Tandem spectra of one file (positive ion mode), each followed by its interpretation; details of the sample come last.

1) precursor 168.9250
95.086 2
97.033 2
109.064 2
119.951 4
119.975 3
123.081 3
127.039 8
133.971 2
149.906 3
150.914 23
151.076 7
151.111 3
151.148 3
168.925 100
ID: Probably not a sample metabolite as such: iron adduct ion, FeCH5O4S+. RT = 0.1 min

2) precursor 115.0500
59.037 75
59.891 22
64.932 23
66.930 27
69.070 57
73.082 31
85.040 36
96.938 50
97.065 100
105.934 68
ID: Likely formula C4H6N2O2 ([M+H]+, ion C4H7N2O2+). Much of the strong signal is not assigned to this ion. RT = 0.1 min

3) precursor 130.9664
112.956 100 C2H3Cl2O+ loss of H2O
130.966 41 precursor
ID: Tentative composition C2H5Cl2O2+. RT = 0.3 min.
Candidates for C2H4Cl2O2 [M+H]+, with the chance of each: 14% 2,2-Dichloro-1,1-ethanediol, OC(O)C(Cl)Cl; 9% dichloro(methoxy)methanol, COC(O)(Cl)Cl; 77% not listed

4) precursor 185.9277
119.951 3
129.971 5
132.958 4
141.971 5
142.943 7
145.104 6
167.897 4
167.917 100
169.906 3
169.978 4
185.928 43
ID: Likely inorganic or metal-containing ion. RT = 0.4 min

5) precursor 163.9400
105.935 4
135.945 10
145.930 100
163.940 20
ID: Likely inorganic or metal-containing ion. RT = 0.4 min

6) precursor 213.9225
119.951 3
141.001 6
158.027 31
185.090 3
195.912 100 C5HCl3NO+ loss of H2O
213.923 37 precursor
ID: Likely formula C5H2Cl3NO2 ([M+H]+, ion C5H3Cl3NO2+). RT = 0.4 min.
Candidates for C5H2Cl3NO2 [M+H]+, with the chance of each: 47% 3,4,5-trichloro-1H-pyrrole-2-carboxylic acid, O=C(O)c1[nH]c(Cl)c(Cl)c1Cl; 4% 1,4,5-trichloropyrrole-2-carboxylic acid, O=C(O)c1cc(Cl)c(Cl)n1Cl; 3% O=C(O)c1c(Cl)[nH]c(Cl)c1Cl (in silico); 46% not listed

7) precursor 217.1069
111.044 7 C6H7O2+
111.080 4
129.070 3
147.080 3
155.070 100 C8H11O3+ loss of C2H6O2
158.974 21
173.081 48 C8H13O4+ loss of C2H4O
199.097 47 C10H15O4+ loss of H2O
ID: Tentative composition C10H17O5+. This spectrum alone may not be enough to confirm it. RT = 0.5 min.
Candidates, with the chance of each: 27% Lactone G (AA-DEG), O=C1CCCCC(=O)OCCOCCO1 as [M+H]+; 7% bis(2-hydroxyethyl) hexanedioate, O=C(CCCCC(=O)OCCO)OCCO as [M+H-H2O]+; 7% 6-[2-(2-hydroxyethoxy)ethoxy]-6-oxohexanoic acid, O=C(O)CCCCC(=O)OCCOCCO as [M+H-H2O]+; 59% not listed

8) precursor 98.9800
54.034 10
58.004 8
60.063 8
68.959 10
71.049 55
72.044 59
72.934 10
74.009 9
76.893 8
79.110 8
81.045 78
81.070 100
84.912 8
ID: Unknown. RT = 0.5 min

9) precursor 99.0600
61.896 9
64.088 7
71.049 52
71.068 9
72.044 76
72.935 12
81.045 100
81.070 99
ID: Unassigned. RT = 0.5 min

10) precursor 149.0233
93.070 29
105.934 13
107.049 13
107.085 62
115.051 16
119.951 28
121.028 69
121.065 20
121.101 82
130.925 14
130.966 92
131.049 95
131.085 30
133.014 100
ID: Neutral losses: CO to 121.028. RT = 0.8 min

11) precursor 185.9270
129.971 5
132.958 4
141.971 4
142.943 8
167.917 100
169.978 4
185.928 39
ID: Likely inorganic or metal-containing ion. RT = 0.9 min

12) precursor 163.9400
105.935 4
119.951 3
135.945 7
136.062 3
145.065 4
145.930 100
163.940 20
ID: Likely inorganic or metal-containing ion. RT = 0.9 min

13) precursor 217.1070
111.044 6 C6H7O2+
111.080 5 C7H11O+
155.070 100 C8H11O3+ loss of C2H6O2
158.974 19
173.081 46 C8H13O4+ loss of C2H4O
199.097 45 C10H15O4+ loss of H2O
ID: Tentative composition C10H17O5+. This spectrum alone may not be enough to confirm it. RT = 1.0 min.
Candidates, with the chance of each: 27% Lactone G (AA-DEG), O=C1CCCCC(=O)OCCOCCO1 as [M+H]+; 7% bis(2-hydroxyethyl) hexanedioate, O=C(CCCCC(=O)OCCO)OCCO as [M+H-H2O]+; 7% 6-[2-(2-hydroxyethoxy)ethoxy]-6-oxohexanoic acid, O=C(O)CCCCC(=O)OCCOCCO as [M+H-H2O]+; 59% not listed

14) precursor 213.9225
119.951 4
141.000 6
158.027 32
172.862 3
185.089 4
195.912 100 C5HCl3NO+ loss of H2O
197.095 3
213.923 38 precursor
ID: Likely formula C5H2Cl3NO2 ([M+H]+, ion C5H3Cl3NO2+). RT = 1.0 min.
Candidates for C5H2Cl3NO2 [M+H]+, with the chance of each: 47% 3,4,5-trichloro-1H-pyrrole-2-carboxylic acid, O=C(O)c1[nH]c(Cl)c(Cl)c1Cl; 4% 1,4,5-trichloropyrrole-2-carboxylic acid, O=C(O)c1cc(Cl)c(Cl)n1Cl; 3% O=C(O)c1c(Cl)[nH]c(Cl)c1Cl (in silico); 46% not listed

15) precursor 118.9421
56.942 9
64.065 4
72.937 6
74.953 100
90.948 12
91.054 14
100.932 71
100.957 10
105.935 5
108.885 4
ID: Likely inorganic or metal-containing ion. RT = 1.2 min

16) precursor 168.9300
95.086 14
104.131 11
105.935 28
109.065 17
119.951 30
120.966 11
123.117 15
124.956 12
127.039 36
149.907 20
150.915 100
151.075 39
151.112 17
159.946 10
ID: Unassigned. RT = 1.4 min

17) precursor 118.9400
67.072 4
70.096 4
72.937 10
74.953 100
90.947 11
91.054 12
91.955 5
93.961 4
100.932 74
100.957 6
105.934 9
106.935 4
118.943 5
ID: Likely inorganic or metal-containing ion. RT = 1.4 min

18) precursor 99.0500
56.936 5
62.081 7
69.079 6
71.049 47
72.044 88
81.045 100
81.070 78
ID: No annotation. RT = 1.5 min

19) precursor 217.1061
111.044 6 C6H7O2+
111.080 4 C7H11O+
155.070 100 C8H11O3+ loss of C2H6O2
158.974 16
173.081 48 C8H13O4+ loss of C2H4O
199.097 49 C10H15O4+ loss of H2O
ID: Tentative composition C10H17O5+. This spectrum alone may not be enough to confirm it. RT = 1.5 min.
Candidates, with the chance of each: 27% Lactone G (AA-DEG), O=C1CCCCC(=O)OCCOCCO1 as [M+H]+; 7% bis(2-hydroxyethyl) hexanedioate, O=C(CCCCC(=O)OCCO)OCCO as [M+H-H2O]+; 7% 6-[2-(2-hydroxyethoxy)ethoxy]-6-oxohexanoic acid, O=C(O)CCCCC(=O)OCCOCCO as [M+H-H2O]+; 59% not listed

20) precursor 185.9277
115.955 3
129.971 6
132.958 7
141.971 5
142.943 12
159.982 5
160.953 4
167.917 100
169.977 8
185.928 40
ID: Likely inorganic or metal-containing ion. RT = 1.7 min

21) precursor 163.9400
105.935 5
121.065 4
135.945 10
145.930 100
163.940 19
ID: Likely inorganic or metal-containing ion. RT = 1.7 min

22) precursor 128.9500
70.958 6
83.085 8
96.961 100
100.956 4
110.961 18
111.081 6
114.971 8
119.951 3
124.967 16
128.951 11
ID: Likely inorganic or metal-containing ion. RT = 1.8 min

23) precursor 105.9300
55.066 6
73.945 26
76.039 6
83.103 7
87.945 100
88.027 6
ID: Likely inorganic or metal-containing ion. RT = 1.8 min

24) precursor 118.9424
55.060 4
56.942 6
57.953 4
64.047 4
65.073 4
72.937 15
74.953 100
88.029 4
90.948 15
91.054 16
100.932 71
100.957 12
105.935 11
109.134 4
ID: Likely inorganic or metal-containing ion. RT = 2.0 min

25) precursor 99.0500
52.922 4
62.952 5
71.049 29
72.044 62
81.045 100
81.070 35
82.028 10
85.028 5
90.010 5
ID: Not annotated. RT = 2.1 min

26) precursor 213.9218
119.951 5
120.024 4
140.950 3
141.000 7
158.027 40
195.912 100 C5HCl3NO+ loss of H2O
213.923 37 precursor
ID: Likely formula C5H2Cl3NO2 ([M+H]+, ion C5H3Cl3NO2+). RT = 2.2 min.
Candidates for C5H2Cl3NO2 [M+H]+, with the chance of each: 47% 3,4,5-trichloro-1H-pyrrole-2-carboxylic acid, O=C(O)c1[nH]c(Cl)c(Cl)c1Cl; 4% 1,4,5-trichloropyrrole-2-carboxylic acid, O=C(O)c1cc(Cl)c(Cl)n1Cl; 3% O=C(O)c1c(Cl)[nH]c(Cl)c1Cl (in silico); 46% not listed

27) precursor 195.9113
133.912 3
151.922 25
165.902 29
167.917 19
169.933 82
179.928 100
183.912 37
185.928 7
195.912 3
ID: Likely inorganic or metal-containing ion. RT = 3.6 min

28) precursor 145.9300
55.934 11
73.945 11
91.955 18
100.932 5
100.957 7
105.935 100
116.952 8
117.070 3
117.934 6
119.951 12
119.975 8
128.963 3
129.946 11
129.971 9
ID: Likely inorganic or metal-containing ion. RT = 3.8 min

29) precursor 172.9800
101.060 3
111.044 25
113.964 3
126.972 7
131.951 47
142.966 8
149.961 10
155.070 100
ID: Likely inorganic or metal-containing ion. RT = 4.1 min

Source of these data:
Source given for the study: environmental samples
Mass spectrometer: LTQ Orbitrap Velos Pro
Time: day 0
Treatment: DBNPA biocide
Microcosm type: abiotic
Setting: Laurel stream
Material: stream water
Health: hydraulic fracturing impacted
Study: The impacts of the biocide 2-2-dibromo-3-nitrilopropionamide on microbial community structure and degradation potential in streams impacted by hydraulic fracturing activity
Tags: DBNPA, small molecule, bromine, stream water, fracking, metabolite
